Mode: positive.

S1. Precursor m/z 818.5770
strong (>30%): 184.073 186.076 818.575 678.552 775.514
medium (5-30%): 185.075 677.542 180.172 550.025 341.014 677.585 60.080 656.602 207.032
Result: Best ion formula, uncertain: C47H81NO8P+. Likely class: Glycerophospholipids. RT 6.8 min.
Fragment ions: 60.080: C3H10N+ | 184.073: C5H15NO4P+ | 186.076: C8H12NO4+ | 677.585: C46H77O3+ | 775.514: C44H74NO8P+• | 818.575: precursor

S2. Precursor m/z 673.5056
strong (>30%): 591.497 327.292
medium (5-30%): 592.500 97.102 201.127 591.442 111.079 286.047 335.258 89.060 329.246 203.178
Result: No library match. Formula: undetermined. Small ions: 97.102 C7H13+, 89.060 C4H9O2+. RT 6.9 min.

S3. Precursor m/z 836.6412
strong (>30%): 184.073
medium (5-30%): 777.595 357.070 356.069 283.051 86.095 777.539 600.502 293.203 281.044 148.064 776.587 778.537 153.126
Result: Tentatively the lipid PC O-40:7 (C48H84NO7P, [M+NH4]+). What was isolated is the M+1 isotope of that ion. RT 7.0 min.

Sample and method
Acquired on: 6560 Q-TOF LC/MS
Study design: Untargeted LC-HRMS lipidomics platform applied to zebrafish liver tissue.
This injection: run type: pooled QC
Dataset: Lipidomics of zebrafish liver tissues
